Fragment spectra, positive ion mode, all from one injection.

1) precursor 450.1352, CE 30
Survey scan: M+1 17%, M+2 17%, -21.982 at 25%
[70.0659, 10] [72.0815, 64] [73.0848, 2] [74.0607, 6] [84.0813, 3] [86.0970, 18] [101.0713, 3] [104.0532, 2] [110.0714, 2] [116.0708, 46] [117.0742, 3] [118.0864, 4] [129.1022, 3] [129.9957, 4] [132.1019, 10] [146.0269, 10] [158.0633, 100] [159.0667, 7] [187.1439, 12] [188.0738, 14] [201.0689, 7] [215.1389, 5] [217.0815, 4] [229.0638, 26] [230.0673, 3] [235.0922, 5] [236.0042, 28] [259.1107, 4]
Low-mass fragments fit 116.0708 C5H10NO2+, 86.0970 C5H12N+, 74.0607 C3H8NO+, 72.0815 C4H10N+, 70.0659 C4H8N+. Formula candidates: C17H28N3O7S2+ (97% of fragment height). RT 6.2 min.

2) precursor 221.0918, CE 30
[56.0503, 8] [C3H6N+] [74.0607, 90] [C3H8NO+] [84.0449, 6] [C4H6NO+] [86.0606, 8] [C4H8NO+] [102.0553, 6] [C4H8NO2+] [120.0656, 45] [130.0651, 17] [C9H8N+ loss of C2H5NO3] [132.0113, 6] [132.0443, 4] [C8H6NO+ loss of C3H7NO2] [155.0894, 5] [157.0759, 8] [C10H9N2+ loss of CH2O2 + H2O] [158.0599, 28] [C10H8NO+ loss of CH5NO2] [159.0763, 9] [174.0218, 9] [175.0438, 7] [175.0864, 100] [C10H11N2O+ loss of CH2O2] [176.0706, 6] [C10H10NO2+ loss of CH3NO] [176.0818, 11] [176.0899, 11] [184.0061, 18] [201.0948, 7] [202.0166, 81] [203.0203, 17] [203.0814, 4] [C11H11N2O2+ loss of H2O] [203.1023, 11] [204.0125, 15] [219.1742, 4] [221.0920, 23] [C11H13N2O3+ precursor]
Ion C11H13N2O3+, likely [M+H]+ of C11H12N2O3; structure open. The spectrum may be mixed. RT 6.2 min.
Possible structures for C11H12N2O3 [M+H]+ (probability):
- Oxindolylalanine, NC(CC1C(=O)Nc2ccccc21)C(=O)O (29%)
- other (71%)

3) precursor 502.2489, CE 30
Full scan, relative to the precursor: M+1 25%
[70.0659, 45] [C4H8N+] [72.0815, 37] [C4H10N+] [84.0813, 6] [C5H10N+] [86.0969, 7] [C5H12N+] [116.0708, 19] [C5H10NO2+] [118.0864, 2] [120.0809, 9] [C8H10N+] [129.1023, 12] [C6H13N2O+] [132.1019, 4] [C6H14NO2+] [141.0657, 4] [C6H9N2O2+] [187.1075, 100] [C8H15N2O3+] [188.1110, 9] [189.0868, 2] [199.0711, 9] [C8H11N2O4+] [213.1231, 2] [217.0816, 7] [C8H13N2O5+] [222.1234, 7] [C11H16N3O2+] [231.1488, 3] [240.1339, 12] [C11H18N3O3+] [263.1385, 9] [C14H19N2O3+] [298.1393, 3] [302.1495, 3] [304.1651, 3] [359.2073, 5] [369.1917, 9] [370.1949, 2] [387.2020, 13] [388.2053, 3]
Ion formula probably C21H36N5O9+. RT 6.2 min.

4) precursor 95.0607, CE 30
[55.0551, 1] [C4H7+ loss of CN2] [68.0502, 12] [C4H6N+ loss of HCN] [69.0536, 1] [76.0948, 1] [95.0608, 100] [C5H7N2+ precursor]
Ion formula probably C5H7N2+. May be an in-source fragment. RT 6.2 min.

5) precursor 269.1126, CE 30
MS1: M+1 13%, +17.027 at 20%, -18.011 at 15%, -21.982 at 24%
[60.0452, 77] [C2H6NO+] [70.0658, 21] [C4H8N+] [72.0815, 9] [C4H10N+] [110.0715, 26] [116.0530, 11] [116.0708, 10] [C5H10NO2+] [133.0146, 11] [136.0617, 36] [C4H10NO4+] [136.0756, 44] [C8H10NO+] [156.0766, 12] [162.0585, 8] [165.0545, 48] [C9H9O3+] [182.0810, 100] [C9H12NO3+ loss of C3H5NO2] [183.0843, 12] [183.1125, 10] [C9H15N2O2+ loss of C3H2O3] [192.0323, 15] [197.0918, 14] [C9H13N2O3+ loss of C3H4O2] [221.1029, 13] [223.1075, 37] [C11H15N2O3+ loss of CH2O2] [224.0914, 12] [C11H14NO4+ loss of CH3NO] [224.1280, 20] [225.0863, 15] [C10H13N2O4+ loss of C2H4O] [242.1128, 10] [249.0981, 9] [250.1019, 9] [251.1022, 8] [C12H15N2O4+ loss of H2O] [267.1333, 16] [269.1122, 19] [C12H17N2O5+ precursor]
Tentatively Ser-Tyr, NC(CO)C(=O)NC(Cc1ccc(O)cc1)C(=O)O or a related isomer (C12H16N2O5, [M+H]+). Class: Carboxylic acids and derivatives. RT 6.2 min.
Possible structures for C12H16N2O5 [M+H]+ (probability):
- Ser-Tyr, NC(CO)C(=O)NC(Cc1ccc(O)cc1)C(=O)O (41%)
- NC(CO)C(=O)NC(Cc1ccccc1O)C(=O)O (in silico) (3%)
- other (56%)

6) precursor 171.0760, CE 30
[60.0452, 10] [C2H6NO+] [70.0658, 30] [C4H8N+] [80.0500, 9] [C5H6N+ loss of C2H5NO3] [84.0449, 31] [C4H6NO+ loss of C3H5NO2] [86.0969, 22] [98.0604, 12] [C5H8NO+ loss of C2H3NO2] [102.0552, 13] [C4H8NO2+ loss of C3H3NO] [113.0347, 9] [C4H5N2O2+ loss of C3H6O] [114.0551, 9] [C5H8NO2+ loss of C2H3NO] [125.0709, 15] [C6H9N2O+ loss of CH2O2] [125.1074, 17] [126.0550, 100] [C6H8NO2+ loss of CH3NO] [126.0914, 12] [127.0582, 9] [127.0866, 8] [C6H11N2O+ loss of CO2] [128.0706, 7] [C6H10NO2+ loss of HNCO] [130.0499, 24] [C5H8NO3+ loss of C2H3N] [132.1019, 7] [142.0498, 8] [C6H8NO3+ loss of CH3N] [144.0809, 10] [152.0705, 8] [153.0657, 15] [C7H9N2O2+ loss of H2O] [154.0861, 9] [155.0449, 35] [C6H7N2O3+ loss of CH4] [169.0614, 8] [169.0760, 33] [169.0969, 11] [171.0763, 49] [C7H11N2O3+ precursor]
Ion formula probably C7H11N2O3+. The spectrum may be mixed. RT 6.2 min.

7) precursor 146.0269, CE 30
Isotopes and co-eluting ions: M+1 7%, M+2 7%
[58.0660, 4] [C3H8N+ loss of C2O2S] [58.9959, 3] [60.0816, 3] [69.0342, 4] [72.0815, 3] [73.0403, 3] [73.0655, 6] [74.0243, 44] [C2H4NO2+ loss of C3H4S] [84.0449, 8] [C4H6NO+ loss of CH2OS] [86.0606, 20] [C4H8NO+ loss of COS] [86.9904, 4] [C3H3OS+ loss of C2H5NO] [87.0446, 5] [C4H7O2+ loss of CHNS] [99.0556, 5] [99.0921, 4] [100.0219, 100] [C4H6NS+ loss of CH2O2] [100.0760, 6] [101.0170, 5] [101.0252, 5] [102.0375, 3] [104.0709, 10] [105.0008, 10] [C3H5O2S+ loss of C2H3N] [112.0395, 8] [C5H6NO2+ loss of H2S] [118.0322, 4] [120.0115, 4] [129.0659, 50] [130.0499, 5] [144.0807, 3] [146.0269, 48] [C5H8NO2S+ precursor]
Ion C5H8NO2S+, likely [M+H]+ of C5H7NO2S; structure open. RT 6.2 min.
Possible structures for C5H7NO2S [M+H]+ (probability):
- 2-methylidene-1,3-thiazolidine-4-carboxylic acid, C=C1NC(C(=O)O)CS1 (10%)
- other (90%)

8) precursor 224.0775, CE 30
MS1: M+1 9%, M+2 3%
[126.0372, 5] [178.0721, 100] [C7H8N5O+ loss of CH2O2] [179.0755, 7] [180.0765, 3] [206.0669, 2] [224.0775, 35]
Ion formula probably C8H10N5O3+. The call may need more than this one scan. RT 6.2 min.
Possible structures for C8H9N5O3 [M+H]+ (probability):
- 2-[(6-oxo-1,7-dihydropurin-2-yl)amino]propanoic acid, CC(Nc1nc2nc[nH]c2c(=O)[nH]1)C(=O)O (19%)
- other (81%)

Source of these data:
Source: Mus musculus gut microbiota
Mass spectrometer: Thermo Q Exactive Orbitrap
Material: culture medium of fecal microbiota
Dose: 4 g/L
Time: 24 h
Method: HILIC positive mode
Treatment: 13C-cellulose
Sample: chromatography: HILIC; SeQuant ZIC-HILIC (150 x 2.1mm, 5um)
Title: Analysis of metabolites in gut microbioal culture media and microbial cells
Accession: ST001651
